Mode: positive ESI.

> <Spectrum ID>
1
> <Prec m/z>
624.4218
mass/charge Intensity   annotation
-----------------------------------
622.897     99
569.323     141
562.126     89
451.355     99          C24H52O5P+
394.887     116
355.215     97
312.901     94
311.147     91          C16H23O6+
238.080     233
224.102     206         C8H19NO4P+
194.116     107         C11H16NO2+
185.080     121         C9H13O4+
184.073     1000
123.113     99
Assignment: Ion formula probably C31H63NO9P+. This ion alone may not settle the call. Estimated probability 0.58. It comes off at 420 s.

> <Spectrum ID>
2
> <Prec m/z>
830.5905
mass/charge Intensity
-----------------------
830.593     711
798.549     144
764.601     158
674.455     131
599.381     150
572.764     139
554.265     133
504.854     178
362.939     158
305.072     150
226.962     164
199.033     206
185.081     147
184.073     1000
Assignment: The ion is C45H85NO10P+. A better scan would help confirm this. It comes off at 495 s.

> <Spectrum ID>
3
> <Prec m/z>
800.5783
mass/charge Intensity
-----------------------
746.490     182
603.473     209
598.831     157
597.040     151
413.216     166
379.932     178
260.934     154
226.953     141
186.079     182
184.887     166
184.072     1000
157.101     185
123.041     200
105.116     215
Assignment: Ion formula probably C44H83NO9P+. A better scan would help confirm this. Much of the strong signal is not assigned to this ion. It comes off at 543 s.

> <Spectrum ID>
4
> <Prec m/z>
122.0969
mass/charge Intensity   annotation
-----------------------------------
122.097     483         C8H12N+ precursor
120.082     378
107.128     55
107.072     437
106.064     1000        C7H8N+ loss of CH4
105.059     222
94.064      77          C6H8N+ loss of C2H4
91.982      151
Assignment: Likely formula C8H11N ([M+H]+, ion C8H12N+). A better scan would help confirm this. Estimated probability 0.71. It comes off at 785 s.
Ranked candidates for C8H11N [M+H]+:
N,N-Dimethylaniline, CN(C)c1ccccc1: 0.42
2,4,6-Trimethylpyridine, Cc1cc(C)nc(C)c1: 0.04
not listed: 0.54

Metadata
Source: Acropora yongei
Mass spectrometer: maXis
Preparation in this study: Coral tissue extracted in 70% methanol, amitriptyline standard added, methanol blanks on 96-well plates; UPLC C18 with maXis Q-TOF, positive ESI, data-dependent MS/MS.
Method: C18 UPLC, positive ESI, maXis Q-TOF
Extract: 70% methanol
Material: coral tissue extract
Study: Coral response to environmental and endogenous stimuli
